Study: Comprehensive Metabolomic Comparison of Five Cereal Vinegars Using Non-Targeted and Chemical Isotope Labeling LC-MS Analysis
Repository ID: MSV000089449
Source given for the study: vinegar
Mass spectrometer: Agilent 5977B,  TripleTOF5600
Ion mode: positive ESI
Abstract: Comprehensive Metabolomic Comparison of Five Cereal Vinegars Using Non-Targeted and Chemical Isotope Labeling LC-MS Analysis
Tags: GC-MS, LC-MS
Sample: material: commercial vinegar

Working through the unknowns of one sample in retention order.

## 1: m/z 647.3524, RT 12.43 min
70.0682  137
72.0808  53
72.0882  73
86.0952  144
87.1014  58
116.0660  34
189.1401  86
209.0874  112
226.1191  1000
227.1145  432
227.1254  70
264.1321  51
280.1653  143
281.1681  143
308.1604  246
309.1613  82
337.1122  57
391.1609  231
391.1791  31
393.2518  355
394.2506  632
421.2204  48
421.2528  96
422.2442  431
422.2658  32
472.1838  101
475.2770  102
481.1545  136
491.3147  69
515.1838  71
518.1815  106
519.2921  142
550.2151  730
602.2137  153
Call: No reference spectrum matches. Formula: undetermined. Fragments with one fitting formula: 86.0952 C5H12N+, 72.0808 C4H10N+.

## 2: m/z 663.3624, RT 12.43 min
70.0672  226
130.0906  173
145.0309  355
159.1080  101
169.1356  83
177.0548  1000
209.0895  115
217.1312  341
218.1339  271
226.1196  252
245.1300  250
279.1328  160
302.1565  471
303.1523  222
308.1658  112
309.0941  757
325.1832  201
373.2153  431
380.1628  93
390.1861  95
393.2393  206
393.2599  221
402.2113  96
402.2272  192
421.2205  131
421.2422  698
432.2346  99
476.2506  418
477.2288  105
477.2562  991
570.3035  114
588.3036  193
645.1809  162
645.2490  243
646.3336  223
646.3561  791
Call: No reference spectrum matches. Formula candidates: C30H55N4O10S+ (92% of fragment height). Neutral losses: NH3 to 646.3336.

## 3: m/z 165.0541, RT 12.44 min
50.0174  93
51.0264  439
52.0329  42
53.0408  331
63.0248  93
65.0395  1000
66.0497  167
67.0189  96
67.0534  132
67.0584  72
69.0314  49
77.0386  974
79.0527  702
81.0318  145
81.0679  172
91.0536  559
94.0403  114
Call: Tentative composition C9H9O3+. The call may need more than this one scan. (p = 0.73).
Peak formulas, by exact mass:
65.0395 = C5H5+
67.0189 = C4H3O+ loss of C5H6O2
67.0534 = C5H7+ loss of C4H2O3
77.0386 = C6H5+ loss of C3H4O3
91.0536 = C7H7+ loss of C2H2O3
94.0403 = C6H6O+•

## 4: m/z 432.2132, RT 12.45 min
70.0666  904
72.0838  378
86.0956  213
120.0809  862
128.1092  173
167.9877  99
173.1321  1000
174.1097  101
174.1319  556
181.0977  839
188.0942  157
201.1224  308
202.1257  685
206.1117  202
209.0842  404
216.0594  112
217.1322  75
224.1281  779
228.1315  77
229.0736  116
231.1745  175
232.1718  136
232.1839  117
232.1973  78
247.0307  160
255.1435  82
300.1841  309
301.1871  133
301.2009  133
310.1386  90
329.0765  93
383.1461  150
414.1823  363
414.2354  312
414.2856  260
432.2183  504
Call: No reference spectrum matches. Formula: undetermined. Fragments with one fitting formula: 120.0809 C8H10N+, 86.0956 C5H12N+. Often a marker: 120.0809 (phenylalanine immonium), 86.0956 (leucine or isoleucine immonium); isomers are possible.

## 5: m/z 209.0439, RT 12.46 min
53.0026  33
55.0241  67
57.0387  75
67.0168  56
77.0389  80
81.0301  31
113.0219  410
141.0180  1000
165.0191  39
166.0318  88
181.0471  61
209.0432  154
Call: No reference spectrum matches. Formula candidates: C8H11F2O2S+ (54% of fragment height). Assuming C8H11F2O2S+: main product ions: 113.0219 C3H7F2S+, 67.0168 C4H3O+.

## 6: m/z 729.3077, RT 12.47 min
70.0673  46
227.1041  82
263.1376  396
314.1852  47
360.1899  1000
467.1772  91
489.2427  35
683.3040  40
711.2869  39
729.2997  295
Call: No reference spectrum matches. Formula candidates: C33H49N2O16+ (83% of fragment height).

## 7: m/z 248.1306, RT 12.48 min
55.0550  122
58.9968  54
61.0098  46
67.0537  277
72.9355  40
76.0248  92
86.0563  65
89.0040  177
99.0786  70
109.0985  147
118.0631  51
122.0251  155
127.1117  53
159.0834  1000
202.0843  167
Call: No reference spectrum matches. Formula candidates: C11H22NO3S+ (46% of fragment height). Fragments with one fitting formula: 55.0550 C4H7+.

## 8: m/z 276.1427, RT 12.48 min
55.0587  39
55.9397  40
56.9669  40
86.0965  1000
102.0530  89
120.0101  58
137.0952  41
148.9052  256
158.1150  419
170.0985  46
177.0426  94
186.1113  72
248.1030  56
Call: Tentative composition C12H22NO6+. The call may need more than this one scan. (p = 0.62).
Peak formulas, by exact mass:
86.0965 = C5H12N+
137.0952 = C9H13O+
186.1113 = C9H16NO3+ loss of C3H6O3
